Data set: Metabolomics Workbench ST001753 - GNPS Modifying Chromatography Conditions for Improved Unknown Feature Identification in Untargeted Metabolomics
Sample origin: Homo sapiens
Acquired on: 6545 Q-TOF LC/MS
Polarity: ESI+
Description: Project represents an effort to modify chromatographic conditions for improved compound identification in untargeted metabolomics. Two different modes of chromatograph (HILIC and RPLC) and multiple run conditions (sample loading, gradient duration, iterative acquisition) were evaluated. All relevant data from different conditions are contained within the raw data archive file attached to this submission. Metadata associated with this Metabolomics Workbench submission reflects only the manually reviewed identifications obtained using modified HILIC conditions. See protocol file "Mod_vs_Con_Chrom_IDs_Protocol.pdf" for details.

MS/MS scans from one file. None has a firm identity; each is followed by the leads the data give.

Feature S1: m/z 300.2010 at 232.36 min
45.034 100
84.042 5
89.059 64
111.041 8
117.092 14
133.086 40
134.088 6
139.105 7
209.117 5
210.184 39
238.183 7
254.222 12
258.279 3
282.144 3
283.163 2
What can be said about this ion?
Likely Hexaethylene glycol, OCCOCCOCCOCCOCCOCCO (C12H26O7, [M+NH4]+). This scan alone may not settle the call. Estimated probability 0.85.
Peak formulas, by exact mass: 45.034 C2H5O+; 89.059 C4H9O2+; 117.092 C6H13O2+; 133.086 C6H13O3+
Structure candidates for C12H26O7 [M+NH4]+, most likely first: 85% Hexaethylene glycol, OCCOCCOCCOCCOCCOCCO; 15% other

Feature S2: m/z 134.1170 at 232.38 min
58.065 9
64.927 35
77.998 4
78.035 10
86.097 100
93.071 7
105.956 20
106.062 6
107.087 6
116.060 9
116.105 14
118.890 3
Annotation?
Tentative composition C6H16NO2+. The call may need more than this one scan. Estimated probability 0.68.
Peak formulas, by exact mass: 58.065 C3H8N+; 86.097 C5H12N+

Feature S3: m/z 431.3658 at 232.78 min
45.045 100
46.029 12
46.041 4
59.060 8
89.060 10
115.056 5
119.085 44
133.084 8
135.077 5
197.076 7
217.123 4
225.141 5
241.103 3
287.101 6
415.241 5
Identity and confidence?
Fragments with one fitting formula: 89.060 C4H9O2+, 59.060 C2H7N2+. Candidate ion formulas, none certain: C27H47N2O2+ 0.11. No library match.

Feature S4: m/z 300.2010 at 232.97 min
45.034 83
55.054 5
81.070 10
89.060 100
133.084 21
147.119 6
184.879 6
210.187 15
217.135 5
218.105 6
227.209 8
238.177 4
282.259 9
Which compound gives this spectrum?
Likely Hexaethylene glycol, OCCOCCOCCOCCOCCOCCO (C12H26O7, [M+NH4]+). Estimated probability 0.88.
Peak formulas, by exact mass: 45.034 C2H5O+; 55.054 C4H7+; 81.070 C6H9+; 89.060 C4H9O2+
Structure candidates for C12H26O7 [M+NH4]+, most likely first: 88% Hexaethylene glycol, OCCOCCOCCOCCOCCOCCO; 12% other

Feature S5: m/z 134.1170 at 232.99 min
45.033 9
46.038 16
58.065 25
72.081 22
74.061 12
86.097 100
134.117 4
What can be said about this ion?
Likely formula C6H15NO2 ([M+H]+, ion C6H16NO2+). Estimated probability 0.82.
Peak formulas, by exact mass: 45.033 C2H5O+; 58.065 C3H8N+; 72.081 C4H10N+; 74.061 C3H8NO+; 86.097 C5H12N+; 134.117 C6H16NO2+ (precursor)

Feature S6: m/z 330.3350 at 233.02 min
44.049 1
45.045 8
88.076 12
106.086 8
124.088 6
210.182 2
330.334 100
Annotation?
Tentative composition C20H44NO2+. Estimated probability 0.66.
Peak formulas, by exact mass: 44.049 C2H6N+; 88.076 C4H10NO+; 106.086 C4H12NO2+; 330.334 C20H44NO2+ (precursor)
Structure candidates for C20H40O2 [M+NH4]+, most likely first: 30% eicosanoate, CCCCCCCCCCCCCCCCCCCC(=O)O; 70% other

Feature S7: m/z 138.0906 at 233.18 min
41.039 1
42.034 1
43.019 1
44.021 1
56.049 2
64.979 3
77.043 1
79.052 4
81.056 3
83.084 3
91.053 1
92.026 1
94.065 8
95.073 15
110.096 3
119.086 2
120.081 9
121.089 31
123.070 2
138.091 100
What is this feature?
Likely formula C8H11NO ([M+H]+, ion C8H12NO+). Estimated probability 0.72.
Peak formulas, by exact mass: 43.019 C2H3O+; 56.049 C3H6N+; 94.065 C6H8N+; 110.096 C7H12N+; 120.081 C8H10N+; 138.091 C8H12NO+ (precursor)
Structure candidates, most likely first: 25% 2,4,6-Trimethylpyridine 1-oxide, Cc1cc(C)[n+]([O-])c(C)c1 as [M+H]+; 13% 1-hydroxy-2,4,5-trimethylpyridin-1-ium, Cc1cc(C)[n+](O)cc1C as [M]+; 9% 1-hydroxy-2,3,6-trimethylpyridin-1-ium, Cc1ccc(C)[n+](O)c1C as [M]+; 7% 1-hydroxy-2,3,4-trimethylpyridin-1-ium, Cc1cc[n+](O)c(C)c1C as [M]+; 4% 2,3,5-trimethyl-1-oxidopyridin-1-ium, Cc1cc(C)c(C)[n+]([O-])c1 as [M+H]+; 42% other

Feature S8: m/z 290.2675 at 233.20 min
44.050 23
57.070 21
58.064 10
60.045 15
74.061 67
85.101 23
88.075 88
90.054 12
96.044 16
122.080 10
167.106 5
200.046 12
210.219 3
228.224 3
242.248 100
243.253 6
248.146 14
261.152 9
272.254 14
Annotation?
Candidate ion formulas, none certain: C16H36NO3+ 0.86. Under C16H36NO3+: main product ions: 242.248 C15H32NO+, 122.080 C4H12NO3+, 90.054 C3H8NO2+, 88.075 C4H10NO+, 85.101 C6H13+, 74.061 C3H8NO+, 60.045 C2H6NO+, 58.064 C3H8N+, 57.070 C4H9+, 44.050 C2H6N+. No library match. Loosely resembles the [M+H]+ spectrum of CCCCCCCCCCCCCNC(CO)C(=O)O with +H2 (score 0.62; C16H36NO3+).

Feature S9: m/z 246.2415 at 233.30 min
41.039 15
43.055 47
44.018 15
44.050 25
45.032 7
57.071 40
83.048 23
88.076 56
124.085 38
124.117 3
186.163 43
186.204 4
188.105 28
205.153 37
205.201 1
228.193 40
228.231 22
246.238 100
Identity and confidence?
Losses from the precursor: H2O to 228.231. Fragments with one fitting formula: 88.076 C4H10NO+, 57.071 C4H9+, 45.032 C2H5O+, 44.050 C2H6N+, 43.055 C3H7+, 41.039 C3H5+. Formula: undetermined. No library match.

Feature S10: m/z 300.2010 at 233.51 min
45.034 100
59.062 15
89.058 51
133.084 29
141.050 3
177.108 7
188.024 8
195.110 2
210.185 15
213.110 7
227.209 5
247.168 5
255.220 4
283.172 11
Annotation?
Likely Hexaethylene glycol, OCCOCCOCCOCCOCCOCCO (C12H26O7, [M+NH4]+). Estimated probability 0.88.
Peak formulas, by exact mass: 45.034 C2H5O+; 89.058 C4H9O2+; 133.084 C6H13O3+; 283.172 C12H27O7+
Structure candidates for C12H26O7 [M+NH4]+, most likely first: 88% Hexaethylene glycol, OCCOCCOCCOCCOCCOCCO; 12% other

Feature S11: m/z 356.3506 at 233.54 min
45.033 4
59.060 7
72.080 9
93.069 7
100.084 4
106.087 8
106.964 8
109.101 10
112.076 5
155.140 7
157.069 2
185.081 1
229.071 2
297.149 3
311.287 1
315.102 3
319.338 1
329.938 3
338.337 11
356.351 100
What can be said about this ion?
Fragments with one fitting formula: 109.101 C8H13+, 106.087 C4H12NO2+, 72.080 C4H10N+, 59.060 C2H7N2+, 45.033 C2H5O+. Formula: undetermined. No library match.

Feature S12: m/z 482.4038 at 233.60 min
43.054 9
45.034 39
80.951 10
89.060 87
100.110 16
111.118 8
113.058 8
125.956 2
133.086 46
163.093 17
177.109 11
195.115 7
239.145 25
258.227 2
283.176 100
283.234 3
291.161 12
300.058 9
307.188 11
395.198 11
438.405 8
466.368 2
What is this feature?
Fragments with one fitting formula: 111.118 C8H15+, 89.060 C4H9O2+, 45.034 C2H5O+, 43.054 C3H7+. Formula: undetermined. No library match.

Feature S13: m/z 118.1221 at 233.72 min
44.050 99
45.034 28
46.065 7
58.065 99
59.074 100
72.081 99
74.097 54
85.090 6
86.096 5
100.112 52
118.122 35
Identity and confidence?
Likely N,N-Diethylethanolamine, CCN(CC)CCO (C6H15NO, [M+H]+). Likely class: Organonitrogen compounds. Estimated probability 0.80.
Peak formulas, by exact mass: 44.050 C2H6N+; 45.034 C2H5O+; 46.065 C2H8N+; 58.065 C3H8N+; 72.081 C4H10N+; 74.097 C4H12N+; 86.096 C5H12N+; 100.112 C6H14N+; 118.122 C6H16NO+ (precursor)
Structure candidates for C6H15NO [M+H]+, most likely first: 80% N,N-Diethylethanolamine, CCN(CC)CCO; 20% other

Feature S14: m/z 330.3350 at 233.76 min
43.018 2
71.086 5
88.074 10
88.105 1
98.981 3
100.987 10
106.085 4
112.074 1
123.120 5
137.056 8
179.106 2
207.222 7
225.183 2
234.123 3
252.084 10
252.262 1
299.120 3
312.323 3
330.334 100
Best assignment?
Losses from the precursor: H2O to 312.323. Fragments with one fitting formula: 106.085 C4H12NO2+, 88.074 C4H10NO+, 71.086 C5H11+, 43.018 C2H3O+. Formula: undetermined. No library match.

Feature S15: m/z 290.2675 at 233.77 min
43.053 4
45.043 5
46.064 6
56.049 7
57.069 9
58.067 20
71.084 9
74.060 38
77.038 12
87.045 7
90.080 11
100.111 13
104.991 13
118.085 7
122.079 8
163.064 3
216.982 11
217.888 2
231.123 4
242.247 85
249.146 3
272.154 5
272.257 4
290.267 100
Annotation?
Tentatively N,N-bis(2-hydroxyethyl)dodecan-1-amine oxide, CCCCCCCCCCCC[N+]([O-])(CCO)CCO or a related isomer (C16H35NO3, [M+H]+). Likely class: Organonitrogen compounds. Estimated probability 0.61.
Peak formulas, by exact mass: 43.053 C3H7+; 46.064 C2H8N+; 56.049 C3H6N+; 57.069 C4H9+; 71.084 C5H11+; 74.060 C3H8NO+; 77.038 C6H5+; 87.045 C4H7O2+; 100.111 C6H14N+; 118.085 C5H12NO2+; 242.247 C15H32NO+; 272.257 C16H34NO2+; 290.267 C16H36NO3+ (precursor)
Structure candidates for C16H35NO3 [M+H]+, most likely first: 61% N,N-bis(2-hydroxyethyl)dodecan-1-amine oxide, CCCCCCCCCCCC[N+]([O-])(CCO)CCO; 39% other
